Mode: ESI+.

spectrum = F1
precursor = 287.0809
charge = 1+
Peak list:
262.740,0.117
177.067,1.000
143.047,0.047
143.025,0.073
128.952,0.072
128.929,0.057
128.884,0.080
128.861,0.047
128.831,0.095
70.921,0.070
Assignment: Tentative composition C9H21O6P2+. Confidence 0.57. Elutes at 597 s.
Candidates for C9H20O6P2 [M+H]+, with the chance of each: 0.45 CCC1(COP(C)(=O)OC)COP(C)(=O)OC1 | 0.55 something else

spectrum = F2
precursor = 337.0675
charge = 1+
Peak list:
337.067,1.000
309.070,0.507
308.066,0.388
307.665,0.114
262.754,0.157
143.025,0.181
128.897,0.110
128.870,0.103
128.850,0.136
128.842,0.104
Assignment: Tentative composition C23H13OS+. Elutes at 647 s.

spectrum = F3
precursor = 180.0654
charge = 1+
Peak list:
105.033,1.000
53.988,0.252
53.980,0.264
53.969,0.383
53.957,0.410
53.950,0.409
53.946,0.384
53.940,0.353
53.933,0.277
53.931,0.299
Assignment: Losses from the precursor: C2H5NO2 to 105.033. [M+H]+ of C9H9NO3; a weak lead is Hippuric acid, O=C(O)CNC(=O)c1ccccc1 or something close to it. Some main peaks are unassigned, so the spectrum may be mixed. Elutes at 696 s.

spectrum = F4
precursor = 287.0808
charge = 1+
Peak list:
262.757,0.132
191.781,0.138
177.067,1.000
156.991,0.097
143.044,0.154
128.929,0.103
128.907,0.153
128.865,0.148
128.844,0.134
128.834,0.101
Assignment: Tentative composition C9H21O6P2+. Some main peaks are unassigned, so the spectrum may be mixed. Elutes at 700 s.

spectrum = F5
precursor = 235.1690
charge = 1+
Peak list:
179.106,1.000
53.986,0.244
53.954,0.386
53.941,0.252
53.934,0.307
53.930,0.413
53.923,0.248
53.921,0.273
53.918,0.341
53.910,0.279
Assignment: Losses from the precursor: C4H8 to 179.106. Tentative composition C15H23O2+. Some main peaks are unassigned, so the spectrum may be mixed. Elutes at 641 s.

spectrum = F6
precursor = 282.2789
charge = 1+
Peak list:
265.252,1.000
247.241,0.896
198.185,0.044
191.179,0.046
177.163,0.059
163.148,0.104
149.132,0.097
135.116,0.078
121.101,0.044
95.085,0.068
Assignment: Losses from the precursor: NH3 to 265.252, H2O + NH3 to 247.241. Composition C18H36NO+; not identified further. A better scan would help confirm this. Confidence 0.96. Elutes at 649 s.

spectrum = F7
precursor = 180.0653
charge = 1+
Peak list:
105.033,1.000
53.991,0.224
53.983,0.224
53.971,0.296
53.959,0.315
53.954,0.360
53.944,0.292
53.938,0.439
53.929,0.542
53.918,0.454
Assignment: Losses from the precursor: C2H5NO2 to 105.033. Composition C9H10NO3+; not identified further. A better scan would help confirm this. Some main peaks are unassigned, so the spectrum may be mixed. Elutes at 647 s.

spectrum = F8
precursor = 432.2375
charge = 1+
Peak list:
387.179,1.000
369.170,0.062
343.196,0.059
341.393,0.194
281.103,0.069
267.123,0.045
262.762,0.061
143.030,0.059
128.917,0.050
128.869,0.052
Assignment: Losses from the precursor: C2H7N to 387.179. Tentative composition C24H34NO6+. Confidence 0.54. Elutes at 576 s.

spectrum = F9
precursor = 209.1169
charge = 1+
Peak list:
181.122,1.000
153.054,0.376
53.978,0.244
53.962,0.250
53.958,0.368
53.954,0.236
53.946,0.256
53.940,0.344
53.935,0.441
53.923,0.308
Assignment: Losses from the precursor: CO to 181.122, C4H8 to 153.054. Composition C12H17O3+; not identified further. Some main peaks are unassigned, so the spectrum may be mixed. Elutes at 582 s.

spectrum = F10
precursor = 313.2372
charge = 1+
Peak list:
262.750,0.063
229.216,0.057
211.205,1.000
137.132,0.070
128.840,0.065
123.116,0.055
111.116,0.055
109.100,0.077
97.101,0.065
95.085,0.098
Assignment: C18H33O4+; most likely C18H32O4 as [M+H]+. No structure assigned. Confidence 0.75. Elutes at 584 s.

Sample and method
Organism: Homo sapiens
Instrument: LTQ Orbitrap
Sample: method: positive ionization, DDA, LTQ Orbitrap; material: urine; treatment: bilberry (Vaccinium myrtillus) supplement; time: 360 min
Dataset: FBMN Bilberry Blueberry Intervention Human Trial Urine
Keywords: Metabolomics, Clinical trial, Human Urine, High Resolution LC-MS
